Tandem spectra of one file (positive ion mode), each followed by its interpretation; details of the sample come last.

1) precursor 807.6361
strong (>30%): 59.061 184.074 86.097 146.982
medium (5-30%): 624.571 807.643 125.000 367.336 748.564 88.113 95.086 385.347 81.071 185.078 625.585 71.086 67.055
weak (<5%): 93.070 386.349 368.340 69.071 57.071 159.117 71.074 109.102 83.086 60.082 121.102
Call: Tentative composition C45H89N2NaO6P+. (p = 0.76). tR 13.7 min.
Peaks: 57.071 = C4H9+; 59.061 = C2H7N2+; 60.082 = C3H10N+; 67.055 = C5H7+; 69.071 = C5H9+; 71.086 = C5H11+; 81.071 = C6H9+; 83.086 = C6H11+; 86.097 = C5H12N+; 88.113 = C5H14N+; 93.070 = C7H9+; 95.086 = C7H11+; 109.102 = C8H13+; 159.117 = C12H15+; 748.564 = C42H80NNaO6P+ loss of C3H9N; 807.643 = C45H89N2NaO6P+ (precursor)

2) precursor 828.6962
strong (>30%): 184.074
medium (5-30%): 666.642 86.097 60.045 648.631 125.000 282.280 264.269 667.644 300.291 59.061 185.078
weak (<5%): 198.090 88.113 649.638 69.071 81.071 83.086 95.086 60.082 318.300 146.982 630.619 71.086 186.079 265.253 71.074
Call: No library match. No confident formula. Losses from the precursor: C6H10O5 to 666.642, C6H12O6 to 648.631. Low-mass fragments fit 86.097 C5H12N+, 60.045 C2H6NO+, 59.061 C2H7N2+. tR 13.8 min.

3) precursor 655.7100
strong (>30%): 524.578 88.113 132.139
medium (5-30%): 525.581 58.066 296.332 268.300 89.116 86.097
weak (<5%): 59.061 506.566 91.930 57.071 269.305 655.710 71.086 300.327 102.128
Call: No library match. No confident formula. Low-mass fragments fit 132.139 C7H18NO+, 88.113 C5H14N+, 86.097 C5H12N+, 58.066 C3H8N+. tR 13.8 min.

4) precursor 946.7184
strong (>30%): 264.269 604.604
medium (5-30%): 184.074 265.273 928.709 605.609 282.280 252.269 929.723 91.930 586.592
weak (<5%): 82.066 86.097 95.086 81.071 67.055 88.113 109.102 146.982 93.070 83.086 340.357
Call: Likely formula C52H99NO13 ([M+H]+, ion C52H100NO13+). Likely class: Sphingolipids. (p = 0.86). tR 13.8 min.
Peaks: 82.066 = C5H8N+; 86.097 = C5H12N+; 252.269 = C17H34N+; 264.269 = C18H34N+; 282.280 = C18H36NO+; 586.592 = C40H76NO+; 604.604 = C40H78NO2+; 928.709 = C52H98NO12+ loss of H2O

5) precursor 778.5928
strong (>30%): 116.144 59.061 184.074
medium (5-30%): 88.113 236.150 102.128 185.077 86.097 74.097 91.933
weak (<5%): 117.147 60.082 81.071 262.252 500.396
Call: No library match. No confident formula. Low-mass fragments fit 116.144 C7H18N+, 102.128 C6H16N+, 88.113 C5H14N+, 86.097 C5H12N+, 74.097 C4H12N+, 59.061 C2H7N2+. tR 13.8 min.

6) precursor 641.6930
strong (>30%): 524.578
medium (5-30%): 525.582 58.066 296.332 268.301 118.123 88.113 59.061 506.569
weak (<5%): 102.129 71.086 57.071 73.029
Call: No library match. No confident formula. Low-mass fragments fit 118.123 C6H16NO+, 88.113 C5H14N+, 59.061 C2H7N2+, 58.066 C3H8N+. tR 13.8 min.

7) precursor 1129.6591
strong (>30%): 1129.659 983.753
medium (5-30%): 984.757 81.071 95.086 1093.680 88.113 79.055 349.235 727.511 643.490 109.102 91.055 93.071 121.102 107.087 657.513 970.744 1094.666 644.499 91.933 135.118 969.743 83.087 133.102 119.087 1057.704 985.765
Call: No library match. No confident formula. Low-mass fragments fit 135.118 C10H15+, 133.102 C10H13+, 121.102 C9H13+, 119.087 C9H11+, 109.102 C8H13+, 107.087 C8H11+, 95.086 C7H11+, 93.071 C7H9+, 91.055 C7H7+, 88.113 C5H14N+, 83.087 C6H11+, 81.071 C6H9+, 79.055 C6H7+. Possible markers: 91.055 (benzyl or tropylium). tR 13.8 min.

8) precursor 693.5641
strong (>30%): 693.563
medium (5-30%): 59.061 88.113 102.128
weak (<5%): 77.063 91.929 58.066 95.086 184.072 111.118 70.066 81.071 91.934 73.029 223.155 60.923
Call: Composition C40H78NaO7+; not identified further. This ion alone may not settle the call. tR 13.8 min.

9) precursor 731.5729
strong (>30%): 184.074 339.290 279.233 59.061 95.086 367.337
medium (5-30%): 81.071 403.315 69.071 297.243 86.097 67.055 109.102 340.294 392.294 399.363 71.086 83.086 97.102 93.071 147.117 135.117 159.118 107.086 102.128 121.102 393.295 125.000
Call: A weak lead: PE O-36:2, C41H80NO7P, [M+H]+. What was isolated is the M+1 isotope of that ion. (p = 0.52). tR 13.8 min.

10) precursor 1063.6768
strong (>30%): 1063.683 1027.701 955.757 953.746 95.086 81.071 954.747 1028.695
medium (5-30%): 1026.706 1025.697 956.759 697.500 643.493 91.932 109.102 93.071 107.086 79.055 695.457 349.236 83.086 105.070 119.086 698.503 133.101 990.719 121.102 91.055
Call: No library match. No confident formula. Losses from the precursor: HCl to 1027.701. Low-mass fragments fit 119.086 C9H11+, 109.102 C8H13+, 107.086 C8H11+, 105.070 C8H9+, 95.086 C7H11+, 93.071 C7H9+, 91.055 C7H7+, 83.086 C6H11+, 81.071 C6H9+, 79.055 C6H7+. tR 13.8 min.

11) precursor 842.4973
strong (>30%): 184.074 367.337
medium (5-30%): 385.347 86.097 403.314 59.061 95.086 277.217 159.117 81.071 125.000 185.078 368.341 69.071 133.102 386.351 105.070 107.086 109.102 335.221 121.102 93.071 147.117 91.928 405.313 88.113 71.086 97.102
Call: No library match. No confident formula. Low-mass fragments fit 121.102 C9H13+, 109.102 C8H13+, 107.086 C8H11+, 105.070 C8H9+, 97.102 C7H13+, 95.086 C7H11+, 93.071 C7H9+, 88.113 C5H14N+, 86.097 C5H12N+, 81.071 C6H9+, 71.086 C5H11+, 69.071 C5H9+, 59.061 C2H7N2+. tR 13.9 min.

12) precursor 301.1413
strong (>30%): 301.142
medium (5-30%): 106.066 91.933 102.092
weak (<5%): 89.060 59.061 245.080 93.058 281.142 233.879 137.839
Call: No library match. No confident formula. Losses from the precursor: C4H8 to 245.080. Low-mass fragments fit 106.066 C7H8N+, 89.060 C4H9O2+, 59.061 C2H7N2+. Possible markers: 89.060 (polyethylene glycol unit). tR 13.9 min.

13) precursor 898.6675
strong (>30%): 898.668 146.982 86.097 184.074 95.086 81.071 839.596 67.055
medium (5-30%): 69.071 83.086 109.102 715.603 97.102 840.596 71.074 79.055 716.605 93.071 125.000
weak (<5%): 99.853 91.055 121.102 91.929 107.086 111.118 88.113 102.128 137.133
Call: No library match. No confident formula. Losses from the precursor: C3H9N to 839.596. Low-mass fragments fit 109.102 C8H13+, 97.102 C7H13+, 95.086 C7H11+, 93.071 C7H9+, 86.097 C5H12N+, 83.086 C6H11+, 81.071 C6H9+, 79.055 C6H7+, 69.071 C5H9+, 67.055 C5H7+. tR 13.9 min.

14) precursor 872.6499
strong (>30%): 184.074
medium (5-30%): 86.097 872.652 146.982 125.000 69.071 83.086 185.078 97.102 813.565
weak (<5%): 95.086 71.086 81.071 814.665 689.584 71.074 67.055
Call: Tentative composition C50H92NNaO7P+. This ion alone may not settle the call. (p = 0.85). tR 13.9 min.
Peaks: 69.071 = C5H9+; 83.086 = C6H11+; 86.097 = C5H12N+; 97.102 = C7H13+; 146.982 = C2H5NaO4P+; 872.652 = C50H92NNaO7P+ (precursor)

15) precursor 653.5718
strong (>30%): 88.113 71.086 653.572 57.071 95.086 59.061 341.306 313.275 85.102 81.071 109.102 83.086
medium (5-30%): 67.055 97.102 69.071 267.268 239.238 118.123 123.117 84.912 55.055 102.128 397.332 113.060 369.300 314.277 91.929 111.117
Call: Tentative composition C40H77O6+. (p = 0.53). tR 13.9 min.
Peaks: 55.055 = C4H7+; 57.071 = C4H9+; 67.055 = C5H7+; 69.071 = C5H9+; 71.086 = C5H11+; 81.071 = C6H9+; 83.086 = C6H11+; 85.102 = C6H13+; 95.086 = C7H11+; 97.102 = C7H13+; 109.102 = C8H13+; 111.117 = C8H15+; 113.060 = C6H9O2+; 123.117 = C9H15+; 239.238 = C16H31O+; 267.268 = C18H35O+; 313.275 = C19H37O3+; 341.306 = C21H41O3+; 369.300 = C22H41O4+; 397.332 = C24H45O4+; 653.572 = C40H77O6+ (precursor)

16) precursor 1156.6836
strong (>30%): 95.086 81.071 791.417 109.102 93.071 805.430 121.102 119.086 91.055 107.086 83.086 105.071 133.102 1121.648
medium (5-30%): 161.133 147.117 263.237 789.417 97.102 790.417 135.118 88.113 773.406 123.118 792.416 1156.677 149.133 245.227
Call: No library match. No confident formula. Losses from the precursor: H2O + NH3 to 1121.648. Low-mass fragments fit 149.133 C11H17+, 135.118 C10H15+, 123.118 C9H15+, 109.102 C8H13+, 107.086 C8H11+, 105.071 C8H9+, 97.102 C7H13+, 95.086 C7H11+, 93.071 C7H9+, 91.055 C7H7+, 88.113 C5H14N+, 83.086 C6H11+, 81.071 C6H9+. Possible markers: 91.055 (benzyl or tropylium). tR 13.9 min.

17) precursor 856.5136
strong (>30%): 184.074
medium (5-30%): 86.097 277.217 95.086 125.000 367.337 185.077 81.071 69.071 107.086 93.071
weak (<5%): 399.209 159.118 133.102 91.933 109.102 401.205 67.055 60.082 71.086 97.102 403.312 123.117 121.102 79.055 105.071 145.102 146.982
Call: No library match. No confident formula. Low-mass fragments fit 107.086 C8H11+, 95.086 C7H11+, 93.071 C7H9+, 86.097 C5H12N+, 81.071 C6H9+, 69.071 C5H9+. tR 14.0 min.

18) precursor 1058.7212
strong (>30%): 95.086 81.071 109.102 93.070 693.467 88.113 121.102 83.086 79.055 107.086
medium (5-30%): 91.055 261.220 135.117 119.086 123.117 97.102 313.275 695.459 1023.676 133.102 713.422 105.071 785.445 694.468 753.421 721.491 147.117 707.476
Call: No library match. No confident formula. Low-mass fragments fit 109.102 C8H13+, 107.086 C8H11+, 105.071 C8H9+, 97.102 C7H13+, 95.086 C7H11+, 93.070 C7H9+, 91.055 C7H7+, 88.113 C5H14N+, 83.086 C6H11+, 81.071 C6H9+, 79.055 C6H7+. Possible markers: 91.055 (benzyl or tropylium). tR 14.0 min.

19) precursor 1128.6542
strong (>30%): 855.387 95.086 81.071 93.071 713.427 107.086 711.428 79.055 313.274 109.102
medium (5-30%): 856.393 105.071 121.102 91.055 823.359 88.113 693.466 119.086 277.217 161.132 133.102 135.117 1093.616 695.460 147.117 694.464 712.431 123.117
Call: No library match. No confident formula. Losses from the precursor: H2O + NH3 to 1093.616. Low-mass fragments fit 133.102 C10H13+, 123.117 C9H15+, 119.086 C9H11+, 109.102 C8H13+, 107.086 C8H11+, 105.071 C8H9+, 95.086 C7H11+, 93.071 C7H9+, 91.055 C7H7+, 88.113 C5H14N+, 81.071 C6H9+, 79.055 C6H7+. Possible markers: 91.055 (benzyl or tropylium). tR 14.0 min.

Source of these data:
Organism or sample type: Homo sapiens
Instrument: Q-Exactive
Preparation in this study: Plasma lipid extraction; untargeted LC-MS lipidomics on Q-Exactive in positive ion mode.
Material: plasma
Clinical group: early-stage lung cancer
Method: positive mode LC-MS, Q-Exactive
Project: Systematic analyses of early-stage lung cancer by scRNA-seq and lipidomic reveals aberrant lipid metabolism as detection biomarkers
